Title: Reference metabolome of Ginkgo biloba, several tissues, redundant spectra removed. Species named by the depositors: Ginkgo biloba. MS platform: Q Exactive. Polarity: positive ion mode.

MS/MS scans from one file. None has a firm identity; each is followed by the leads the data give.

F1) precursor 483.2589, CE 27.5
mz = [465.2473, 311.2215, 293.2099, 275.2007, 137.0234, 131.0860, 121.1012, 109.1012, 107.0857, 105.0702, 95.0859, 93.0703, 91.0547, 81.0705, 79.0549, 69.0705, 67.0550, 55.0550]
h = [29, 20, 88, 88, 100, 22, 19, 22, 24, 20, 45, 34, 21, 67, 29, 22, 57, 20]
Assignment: Fragments with one fitting formula: 131.0860 C10H11+, 121.1012 C9H13+, 109.1012 C8H13+, 107.0857 C8H11+, 105.0702 C8H9+, 95.0859 C7H11+, 93.0703 C7H9+, 91.0547 C7H7+, 81.0705 C6H9+.

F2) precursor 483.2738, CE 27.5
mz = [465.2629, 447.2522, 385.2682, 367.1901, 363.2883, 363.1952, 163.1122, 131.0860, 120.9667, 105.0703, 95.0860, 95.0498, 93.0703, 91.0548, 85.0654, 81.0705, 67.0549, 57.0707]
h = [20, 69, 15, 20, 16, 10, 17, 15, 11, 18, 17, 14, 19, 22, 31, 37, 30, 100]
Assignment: Neutral losses: H2O to 465.2629, 2 H2O to 447.2522. Fragments with one fitting formula: 163.1122 C11H15O+, 131.0860 C10H11+, 105.0703 C8H9+, 95.0860 C7H11+, 95.0498 C6H7O+, 93.0703 C7H9+, 91.0548 C7H7+, 85.0654 C5H9O+.

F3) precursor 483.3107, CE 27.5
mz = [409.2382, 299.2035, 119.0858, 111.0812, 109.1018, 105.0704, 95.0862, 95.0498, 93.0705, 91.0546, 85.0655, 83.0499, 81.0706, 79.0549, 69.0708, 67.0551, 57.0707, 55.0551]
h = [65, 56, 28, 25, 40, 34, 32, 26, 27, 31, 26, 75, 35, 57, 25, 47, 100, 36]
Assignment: Fragments with one fitting formula: 119.0858 C9H11+, 109.1018 C8H13+, 105.0704 C8H9+, 93.0705 C7H9+, 91.0546 C7H7+.

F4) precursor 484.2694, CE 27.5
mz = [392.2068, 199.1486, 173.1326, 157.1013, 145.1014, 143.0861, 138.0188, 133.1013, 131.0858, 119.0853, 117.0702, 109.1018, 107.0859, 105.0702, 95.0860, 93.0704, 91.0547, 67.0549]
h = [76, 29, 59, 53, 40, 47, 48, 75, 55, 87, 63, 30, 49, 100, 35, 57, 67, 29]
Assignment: C28H38NO6+; most likely C28H37NO6 as [M+H]+. No structure assigned. (p = 0.71).
Peak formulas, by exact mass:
- 67.0549: C5H7+
- 91.0547: C7H7+
- 93.0704: C7H9+
- 95.0860: C7H11+
- 105.0702: C8H9+
- 107.0859: C8H11+
- 109.1018: C8H13+
- 117.0702: C9H9+
- 119.0853: C9H11+
- 131.0858: C10H11+
- 133.1013: C10H13+
- 138.0188: C6H4NO3+
- 143.0861: C11H11+
- 145.1014: C11H13+
- 157.1013: C12H13+
- 173.1326: C13H17+
- 199.1486: C15H19+
- 392.2068: C21H30NO6+

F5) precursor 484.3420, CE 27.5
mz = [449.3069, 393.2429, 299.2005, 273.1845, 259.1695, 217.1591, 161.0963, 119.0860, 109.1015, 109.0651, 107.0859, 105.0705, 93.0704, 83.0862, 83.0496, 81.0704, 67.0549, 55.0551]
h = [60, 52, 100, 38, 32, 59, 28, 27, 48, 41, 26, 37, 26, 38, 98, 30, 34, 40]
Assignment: Best ion formula, uncertain: C30H46NO4+. (p = 0.60).
Peak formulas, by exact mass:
- 55.0551: C4H7+
- 67.0549: C5H7+
- 81.0704: C6H9+
- 83.0496: C5H7O+
- 83.0862: C6H11+
- 93.0704: C7H9+
- 105.0705: C8H9+
- 107.0859: C8H11+
- 109.0651: C7H9O+
- 109.1015: C8H13+
- 119.0860: C9H11+
- 161.0963: C11H13O+
- 217.1591: C15H21O+
- 259.1695: C17H23O2+
- 273.1845: C18H25O2+
- 299.2005: C20H27O2+
- 449.3069: C30H41O3+

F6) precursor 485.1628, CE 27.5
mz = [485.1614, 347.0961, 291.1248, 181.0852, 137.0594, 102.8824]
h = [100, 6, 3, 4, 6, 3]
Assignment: Best ion formula, uncertain: C20H30NaO12+. (p = 0.83).
Possible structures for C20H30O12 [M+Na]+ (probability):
- COCc1ccc(OC2OC(COC3OC(CO)C(O)C(O)C3O)C(O)C(O)C2O)cc1 (in silico) (0.07)
- COc1ccc(COC2OC(COC3OC(CO)C(O)C(O)C3O)C(O)C(O)C2O)cc1 (0.05)
- other (0.88)
Peak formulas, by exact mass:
- 137.0594: C8H9O2+
- 181.0852: C10H13O3+
- 347.0961: C12H20NaO10+
- 485.1614: C20H30NaO12+ precursor

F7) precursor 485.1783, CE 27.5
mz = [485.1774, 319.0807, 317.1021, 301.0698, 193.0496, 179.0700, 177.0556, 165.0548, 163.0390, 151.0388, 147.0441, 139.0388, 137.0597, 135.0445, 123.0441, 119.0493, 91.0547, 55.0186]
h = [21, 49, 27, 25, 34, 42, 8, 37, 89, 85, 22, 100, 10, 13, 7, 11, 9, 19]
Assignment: Fragments with one fitting formula: 151.0388 C8H7O3+, 139.0388 C7H7O3+, 123.0441 C7H7O2+, 91.0547 C7H7+.

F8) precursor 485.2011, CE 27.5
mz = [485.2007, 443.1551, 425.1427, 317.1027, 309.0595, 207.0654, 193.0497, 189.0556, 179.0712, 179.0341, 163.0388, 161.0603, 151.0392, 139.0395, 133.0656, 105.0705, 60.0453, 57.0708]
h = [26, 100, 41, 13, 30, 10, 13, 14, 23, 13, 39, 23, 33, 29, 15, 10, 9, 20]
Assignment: Neutral losses: C3H6 to 443.1551. Fragments with one fitting formula: 139.0395 C7H7O3+, 105.0705 C8H9+.

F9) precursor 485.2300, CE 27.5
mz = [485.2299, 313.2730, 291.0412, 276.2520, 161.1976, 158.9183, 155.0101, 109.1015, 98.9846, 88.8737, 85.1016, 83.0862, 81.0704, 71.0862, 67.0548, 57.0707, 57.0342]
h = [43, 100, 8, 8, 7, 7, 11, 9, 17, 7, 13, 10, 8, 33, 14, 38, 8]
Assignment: Fragments with one fitting formula: 109.1015 C8H13+, 85.1016 C6H13+, 81.0704 C6H9+, 67.0548 C5H7+.

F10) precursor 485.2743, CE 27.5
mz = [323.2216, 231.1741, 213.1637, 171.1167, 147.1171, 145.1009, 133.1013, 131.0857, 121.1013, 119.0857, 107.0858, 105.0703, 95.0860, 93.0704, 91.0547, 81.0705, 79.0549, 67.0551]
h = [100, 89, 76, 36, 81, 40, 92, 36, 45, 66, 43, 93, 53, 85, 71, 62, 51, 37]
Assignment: Tentatively the lipid MGMG 16:4 (C25H40O9, [M+H]+). (p = 0.58).
Peak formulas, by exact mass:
- 67.0551: C5H7+
- 79.0549: C6H7+
- 81.0705: C6H9+
- 91.0547: C7H7+
- 93.0704: C7H9+
- 95.0860: C7H11+
- 105.0703: C8H9+
- 107.0858: C8H11+
- 119.0857: C9H11+
- 121.1013: C9H13+
- 131.0857: C10H11+
- 133.1013: C10H13+
- 145.1009: C11H13+
- 147.1171: C11H15+
- 171.1167: C13H15+
- 213.1637: C16H21+
- 231.1741: C16H23O+
- 323.2216: C19H31O4+

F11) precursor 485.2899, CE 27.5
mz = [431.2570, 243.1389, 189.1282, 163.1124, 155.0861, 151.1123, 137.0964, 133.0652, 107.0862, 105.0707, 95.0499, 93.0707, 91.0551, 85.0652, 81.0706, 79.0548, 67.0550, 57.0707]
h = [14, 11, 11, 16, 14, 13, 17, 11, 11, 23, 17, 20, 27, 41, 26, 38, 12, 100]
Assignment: Best ion formula, uncertain: C29H41O6+. (p = 0.86).
Possible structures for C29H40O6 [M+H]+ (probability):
- CCCCC(=O)OC1CCC2(C)C(CCC3C2CCC2(C)C(C45C=CC(=O)OC4O5)CC4OC432)C1 (0.21)
- CC(C)(C)C(=O)OC1CCC2(C)C(CCC3C2CCC2(C)C(C45C=CC(=O)OC4O5)CC4OC432)C1 (0.15)
- other (0.64)
Peak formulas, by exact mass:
- 57.0707: C4H9+
- 67.0550: C5H7+
- 79.0548: C6H7+
- 81.0706: C6H9+
- 85.0652: C5H9O+
- 91.0551: C7H7+
- 93.0707: C7H9+
- 95.0499: C6H7O+
- 105.0707: C8H9+
- 107.0862: C8H11+
- 133.0652: C9H9O+
- 137.0964: C9H13O+
- 151.1123: C10H15O+
- 155.0861: C12H11+
- 163.1124: C11H15O+
- 189.1282: C13H17O+
- 243.1389: C16H19O2+

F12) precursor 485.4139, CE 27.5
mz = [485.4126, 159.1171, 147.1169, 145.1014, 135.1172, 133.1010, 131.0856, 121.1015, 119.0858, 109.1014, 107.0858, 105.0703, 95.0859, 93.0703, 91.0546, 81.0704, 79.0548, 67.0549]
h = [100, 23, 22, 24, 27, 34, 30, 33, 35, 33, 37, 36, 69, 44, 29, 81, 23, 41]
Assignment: Fragments with one fitting formula: 159.1171 C12H15+, 147.1169 C11H15+, 145.1014 C11H13+, 135.1172 C10H15+, 133.1010 C10H13+, 131.0856 C10H11+, 121.1015 C9H13+, 119.0858 C9H11+, 109.1014 C8H13+, 107.0858 C8H11+, 105.0703 C8H9+, 95.0859 C7H11+, 93.0703 C7H9+, 91.0546 C7H7+, 81.0704 C6H9+, 79.0548 C6H7+.

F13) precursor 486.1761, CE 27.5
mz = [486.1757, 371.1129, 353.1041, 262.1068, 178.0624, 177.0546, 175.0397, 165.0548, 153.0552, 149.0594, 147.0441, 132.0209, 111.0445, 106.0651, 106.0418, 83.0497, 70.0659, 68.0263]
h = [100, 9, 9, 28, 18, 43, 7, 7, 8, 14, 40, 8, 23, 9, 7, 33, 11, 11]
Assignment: C25H28NO9+; most likely C25H27NO9 as [M+H]+. No structure assigned. (p = 0.80).
Peak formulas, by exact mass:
- 70.0659: C4H8N+
- 83.0497: C5H7O+
- 106.0418: C7H6O+•
- 106.0651: C7H8N+
- 111.0445: C6H7O2+
- 147.0441: C9H7O2+
- 149.0594: C9H9O2+
- 153.0552: C8H9O3+
- 165.0548: C9H9O3+
- 175.0397: C10H7O3+
- 177.0546: C10H9O3+
- 178.0624: C10H10O3+•
- 262.1068: C14H16NO4+
- 353.1041: C23H15NO3+•
- 371.1129: C20H19O7+
- 486.1757: C25H28NO9+ precursor

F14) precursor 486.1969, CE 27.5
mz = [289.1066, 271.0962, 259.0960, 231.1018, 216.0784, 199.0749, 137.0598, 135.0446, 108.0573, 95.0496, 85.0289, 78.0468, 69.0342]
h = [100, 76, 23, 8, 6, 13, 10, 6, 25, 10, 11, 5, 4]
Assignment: C22H32NO11+; most likely C22H28O11 as [M+NH4]+. No structure assigned. (p = 0.83).
Peak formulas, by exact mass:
- 69.0342: C4H5O+
- 85.0289: C4H5O2+
- 95.0496: C6H7O+
- 108.0573: C7H8O+•
- 135.0446: C8H7O2+
- 137.0598: C8H9O2+
- 199.0749: C13H11O2+
- 231.1018: C14H15O3+
- 259.0960: C15H15O4+
- 289.1066: C16H17O5+

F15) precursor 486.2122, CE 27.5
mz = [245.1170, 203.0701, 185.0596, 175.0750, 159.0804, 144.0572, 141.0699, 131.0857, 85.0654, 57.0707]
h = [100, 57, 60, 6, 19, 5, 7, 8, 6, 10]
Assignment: Tentative formulas, best first: C26H32NO8+ (score 0.89, explains 93%). Assuming C26H32NO8+: fragment formulas: 245.1170 C15H17O3+, 203.0701 C12H11O3+, 185.0596 C12H9O2+, 175.0750 C11H11O2+, 159.0804 C11H11O+, 141.0699 C11H9+, 131.0857 C10H11+, 85.0654 C5H9O+, 57.0707 C4H9+.

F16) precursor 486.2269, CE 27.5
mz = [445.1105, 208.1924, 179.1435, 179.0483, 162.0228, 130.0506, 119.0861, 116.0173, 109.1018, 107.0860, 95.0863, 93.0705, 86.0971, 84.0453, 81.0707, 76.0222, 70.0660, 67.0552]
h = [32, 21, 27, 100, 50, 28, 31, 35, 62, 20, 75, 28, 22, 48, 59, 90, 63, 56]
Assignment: C22H36N3O7S+; most likely C22H35N3O7S as [M+H]+. No structure assigned. Likely class: Carboxylic acids and derivatives. (p = 0.85).
Possible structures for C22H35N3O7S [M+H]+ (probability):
- CCCCCCCC=CC=CC(=O)NC(CCC(=O)NC(CS)C(=O)NCC(=O)O)C(=O)O (in silico) (0.11)
- CCCCCC=CC=CC(CC=O)SCC(NC(=O)CCC(N)C(=O)O)C(=O)NCC(=O)O (in silico) (0.03)
- other (0.86)
Peak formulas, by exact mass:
- 67.0552: C5H7+
- 70.0660: C4H8N+
- 76.0222: C2H6NS+
- 81.0707: C6H9+
- 84.0453: C4H6NO+
- 86.0971: C5H12N+
- 93.0705: C7H9+
- 95.0863: C7H11+
- 107.0860: C8H11+
- 109.1018: C8H13+
- 116.0173: C4H6NOS+
- 119.0861: C9H11+
- 130.0506: C5H8NO3+
- 162.0228: C5H8NO3S+
- 179.0483: C5H11N2O3S+
- 179.1435: C12H19O+

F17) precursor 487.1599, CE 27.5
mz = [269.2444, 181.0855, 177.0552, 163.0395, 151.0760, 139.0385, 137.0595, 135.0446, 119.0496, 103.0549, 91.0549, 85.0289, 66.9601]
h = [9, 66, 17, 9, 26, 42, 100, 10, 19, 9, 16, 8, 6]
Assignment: C25H27O10+; most likely C25H26O10 as [M+H]+. No structure assigned. (p = 0.81).
Peak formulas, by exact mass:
- 85.0289: C4H5O2+
- 91.0549: C7H7+
- 103.0549: C8H7+
- 119.0496: C8H7O+
- 135.0446: C8H7O2+
- 137.0595: C8H9O2+
- 139.0385: C7H7O3+
- 151.0760: C9H11O2+
- 163.0395: C9H7O3+
- 177.0552: C10H9O3+
- 181.0855: C10H13O3+

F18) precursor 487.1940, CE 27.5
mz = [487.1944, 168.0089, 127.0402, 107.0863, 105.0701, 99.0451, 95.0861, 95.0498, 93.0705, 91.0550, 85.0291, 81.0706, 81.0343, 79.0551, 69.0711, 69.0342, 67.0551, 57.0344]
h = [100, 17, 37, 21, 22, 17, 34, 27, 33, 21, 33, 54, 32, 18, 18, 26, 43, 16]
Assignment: Best ion formula, uncertain: C24H32NaO9+. (p = 0.79).
Peak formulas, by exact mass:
- 57.0344: C3H5O+
- 67.0551: C5H7+
- 69.0342: C4H5O+
- 79.0551: C6H7+
- 81.0343: C5H5O+
- 81.0706: C6H9+
- 85.0291: C4H5O2+
- 91.0550: C7H7+
- 93.0705: C7H9+
- 95.0498: C6H7O+
- 95.0861: C7H11+
- 99.0451: C5H7O2+
- 105.0701: C8H9+
- 107.0863: C8H11+
- 487.1944: C24H32NaO9+ precursor

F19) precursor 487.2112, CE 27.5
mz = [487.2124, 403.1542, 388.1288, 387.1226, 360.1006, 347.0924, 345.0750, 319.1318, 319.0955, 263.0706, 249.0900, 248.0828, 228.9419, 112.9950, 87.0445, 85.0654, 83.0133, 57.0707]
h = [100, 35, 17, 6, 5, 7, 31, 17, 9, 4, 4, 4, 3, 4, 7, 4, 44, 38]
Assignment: Fragments with one fitting formula: 87.0445 C4H7O2+, 85.0654 C5H9O+, 83.0133 C4H3O2+.

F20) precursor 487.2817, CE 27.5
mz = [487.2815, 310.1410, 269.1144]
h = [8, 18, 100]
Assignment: Best ion formula, uncertain: C30H40NaO4+. Likely class: Prenol lipids. (p = 0.85).
Peak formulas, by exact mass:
- 269.1144: C15H18NaO3+
- 487.2815: C30H40NaO4+ precursor

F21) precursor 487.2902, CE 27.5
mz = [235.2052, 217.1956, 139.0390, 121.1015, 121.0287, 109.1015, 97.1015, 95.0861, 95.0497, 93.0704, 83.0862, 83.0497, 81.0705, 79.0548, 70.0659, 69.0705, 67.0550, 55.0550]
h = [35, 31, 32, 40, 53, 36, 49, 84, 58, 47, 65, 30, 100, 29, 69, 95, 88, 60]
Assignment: Fragments with one fitting formula: 139.0390 C7H7O3+, 121.1015 C9H13+, 109.1015 C8H13+, 97.1015 C7H13+, 95.0861 C7H11+, 95.0497 C6H7O+, 93.0704 C7H9+, 83.0862 C6H11+, 83.0497 C5H7O+, 79.0548 C6H7+.

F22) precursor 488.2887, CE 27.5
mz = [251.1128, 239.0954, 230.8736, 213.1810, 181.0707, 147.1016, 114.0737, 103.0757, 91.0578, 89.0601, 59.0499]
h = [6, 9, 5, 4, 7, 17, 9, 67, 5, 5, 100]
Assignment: Fragments with one fitting formula: 147.1016 C7H15O3+, 103.0757 C5H11O2+, 89.0601 C4H9O2+.

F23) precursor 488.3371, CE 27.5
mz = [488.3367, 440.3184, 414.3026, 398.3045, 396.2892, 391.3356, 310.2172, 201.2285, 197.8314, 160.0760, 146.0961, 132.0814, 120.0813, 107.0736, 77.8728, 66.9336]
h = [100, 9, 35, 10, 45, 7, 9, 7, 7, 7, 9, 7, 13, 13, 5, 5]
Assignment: Best ion formula, uncertain: C29H46NO5+. (p = 0.78).
Peak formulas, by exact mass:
- 107.0736: C7H9N+•
- 120.0813: C8H10N+
- 132.0814: C9H10N+
- 146.0961: C10H12N+
- 160.0760: C10H10NO+
- 310.2172: C21H28NO+
- 396.2892: C26H38NO2+
- 488.3367: C29H46NO5+ precursor

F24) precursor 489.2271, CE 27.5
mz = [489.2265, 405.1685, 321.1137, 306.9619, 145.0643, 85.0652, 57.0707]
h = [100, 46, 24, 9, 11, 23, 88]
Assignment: Best ion formula, uncertain: C30H33O6+. (p = 0.64).
Peak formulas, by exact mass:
- 57.0707: C4H9+
- 85.0652: C5H9O+
- 145.0643: C10H9O+
- 489.2265: C30H33O6+ precursor

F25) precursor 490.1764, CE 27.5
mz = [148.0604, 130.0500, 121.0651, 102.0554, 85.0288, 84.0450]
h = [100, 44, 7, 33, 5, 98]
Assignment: Fragments with one fitting formula: 148.0604 C5H10NO4+, 130.0500 C5H8NO3+, 121.0651 C8H9O+, 102.0554 C4H8NO2+, 84.0450 C4H6NO+. Tentative formulas, best first: C30H24N3O4+ (score 0.26, explains 82%).
